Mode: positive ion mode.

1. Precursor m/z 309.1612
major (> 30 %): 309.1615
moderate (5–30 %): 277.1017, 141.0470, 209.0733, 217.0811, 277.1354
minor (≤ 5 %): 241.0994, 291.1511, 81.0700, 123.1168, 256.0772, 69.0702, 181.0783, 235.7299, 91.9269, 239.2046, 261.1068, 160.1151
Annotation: Mass differences fit H2O to 291.1511, CH4O to 277.1354, C5H8 to 241.0994. Fragments with one fitting formula: 123.1168 C9H15+, 81.0700 C6H9+, 69.0702 C5H9+. RT 3.1 min.

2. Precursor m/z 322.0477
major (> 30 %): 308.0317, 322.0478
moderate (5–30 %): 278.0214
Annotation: Tentative formulas, best first: C14H13NO6P+ (score 0.10, explains 100%). RT 2.9 min.

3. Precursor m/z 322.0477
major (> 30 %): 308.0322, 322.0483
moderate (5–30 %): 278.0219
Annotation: Tentative formulas, best first: C14H13NO6P+ (score 0.10, explains 100%). RT 3.4 min.

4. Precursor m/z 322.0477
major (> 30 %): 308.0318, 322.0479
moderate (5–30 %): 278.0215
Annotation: Tentative formulas, best first: C14H13NO6P+ (score 0.10, explains 100%). RT 3.2 min.

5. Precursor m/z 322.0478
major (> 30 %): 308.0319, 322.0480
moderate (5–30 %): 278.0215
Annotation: Tentative formulas, best first: C14H13NO6P+ (score 0.08, explains 100%). RT 3.1 min.

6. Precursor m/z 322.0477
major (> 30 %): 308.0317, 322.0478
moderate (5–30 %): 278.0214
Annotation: Tentative formulas, best first: C14H13NO6P+ (score 0.11, explains 100%); C15H13ClNO5+ (score 0.09, explains 100%). RT 2.6 min.

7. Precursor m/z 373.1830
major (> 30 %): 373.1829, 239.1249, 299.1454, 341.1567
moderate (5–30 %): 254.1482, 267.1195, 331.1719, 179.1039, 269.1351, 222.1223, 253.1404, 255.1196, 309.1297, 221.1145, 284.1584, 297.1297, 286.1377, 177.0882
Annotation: Tentative formulas, best first: C16H30NaO8+ (score 0.22, explains 100%). Mass differences fit CH4O to 341.1567, C2H2O to 331.1719. RT 2.4 min.

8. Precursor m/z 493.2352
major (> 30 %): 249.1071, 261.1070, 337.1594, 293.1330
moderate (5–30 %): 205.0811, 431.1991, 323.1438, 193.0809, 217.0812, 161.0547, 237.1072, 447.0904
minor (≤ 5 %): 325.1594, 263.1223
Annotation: Tentative formulas, best first: C25H37N2O6S+ (score 0.10, explains 91%). RT 3.3 min.

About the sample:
Organism or sample type: Methylobacter tundripaludum
Instrument: Q-Exactive
Preparation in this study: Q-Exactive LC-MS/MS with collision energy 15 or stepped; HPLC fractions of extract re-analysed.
Study design: Non-targeted MS/MS screening of natural products from the methanotroph Methylobacter tundripaludum. Wild type, a knockout mutant and 15N-labelled cultures were analysed, along with chromatographic fractions for structure elucidation.
Treatment: 15N-labelled nitrogen source
Genotype: wild type
Data set: Methylobacter Natural Product Discovery
